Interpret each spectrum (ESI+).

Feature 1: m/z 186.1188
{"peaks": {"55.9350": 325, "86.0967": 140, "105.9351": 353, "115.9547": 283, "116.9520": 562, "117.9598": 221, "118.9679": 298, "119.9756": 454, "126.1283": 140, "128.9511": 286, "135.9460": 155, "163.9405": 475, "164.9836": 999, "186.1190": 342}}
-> Reads as inorganic or metal-containing ion. Confidence 0.80. RT 2.9 min.

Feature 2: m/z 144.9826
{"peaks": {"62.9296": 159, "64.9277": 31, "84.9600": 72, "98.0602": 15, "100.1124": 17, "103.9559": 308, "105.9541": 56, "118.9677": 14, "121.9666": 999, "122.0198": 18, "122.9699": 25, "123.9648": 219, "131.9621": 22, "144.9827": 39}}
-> Reads as inorganic or metal-containing ion. Confidence 0.80. RT 2.9 min.

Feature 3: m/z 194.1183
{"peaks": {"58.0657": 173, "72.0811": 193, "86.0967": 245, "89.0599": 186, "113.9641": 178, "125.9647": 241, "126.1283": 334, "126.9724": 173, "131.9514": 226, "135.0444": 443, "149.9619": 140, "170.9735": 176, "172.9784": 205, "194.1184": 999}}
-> Likely formula C11H15NO2 ([M+H]+, ion C11H16NO2+). RT 2.9 min.

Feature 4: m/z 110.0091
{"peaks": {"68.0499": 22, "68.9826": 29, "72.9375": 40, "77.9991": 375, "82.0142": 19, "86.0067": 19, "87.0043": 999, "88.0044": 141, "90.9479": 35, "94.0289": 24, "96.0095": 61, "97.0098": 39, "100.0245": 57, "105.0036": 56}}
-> Probably not a sample metabolite as such: magnesium adduct ion, MgC3H4NO2+. Confidence 0.94. RT 2.9 min.

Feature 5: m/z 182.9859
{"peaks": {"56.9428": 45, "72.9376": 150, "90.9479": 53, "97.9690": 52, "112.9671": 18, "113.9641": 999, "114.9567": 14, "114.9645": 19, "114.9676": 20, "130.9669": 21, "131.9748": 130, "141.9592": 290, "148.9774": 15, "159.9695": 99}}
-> Reads as inorganic or metal-containing ion. Confidence 0.80. RT 3.0 min.

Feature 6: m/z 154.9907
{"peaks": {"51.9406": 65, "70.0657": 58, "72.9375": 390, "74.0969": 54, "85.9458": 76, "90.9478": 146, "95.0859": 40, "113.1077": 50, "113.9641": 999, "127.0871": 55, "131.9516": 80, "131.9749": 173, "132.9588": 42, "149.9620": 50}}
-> Reads as inorganic or metal-containing ion. Confidence 0.80. RT 2.9 min.

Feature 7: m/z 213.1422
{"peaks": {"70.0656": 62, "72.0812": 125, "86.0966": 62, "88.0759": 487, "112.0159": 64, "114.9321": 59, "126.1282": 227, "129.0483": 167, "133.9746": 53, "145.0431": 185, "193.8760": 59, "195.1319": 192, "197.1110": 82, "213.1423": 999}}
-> Losses from the precursor: H2O to 195.1319. RT 2.9 min.

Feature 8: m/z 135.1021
{"peaks": {"55.9351": 49, "58.0444": 39, "72.0813": 64, "73.0652": [999, "C4H9O+ (*CCOCC)"], "74.0688": 70, "78.0813": 62, "86.0968": 41, "89.0600": [118, "C4H9O2+ (C2H6O lost)"], "91.0545": 224, "91.8871": 57, "99.1047": 74, "117.9671": 39, "118.0656": 73, "126.1285": 58}}
-> Likely 2-(2-Ethoxyethoxy)ethanol, CCOCCOCCO (C6H14O3, [M+H]+). Likely class: Organooxygen compounds. Confidence 0.81. RT 2.9 min.
Candidates for C6H14O3 [M+H]+, with the chance of each: 2-(2-Ethoxyethoxy)ethanol, CCOCCOCCO 0.81; not listed 0.19

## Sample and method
Acquired on: Q Exactive
Study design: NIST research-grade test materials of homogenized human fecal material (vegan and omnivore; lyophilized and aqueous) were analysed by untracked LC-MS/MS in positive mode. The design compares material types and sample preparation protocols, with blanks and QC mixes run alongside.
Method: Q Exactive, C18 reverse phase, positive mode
Run type: blank
Title: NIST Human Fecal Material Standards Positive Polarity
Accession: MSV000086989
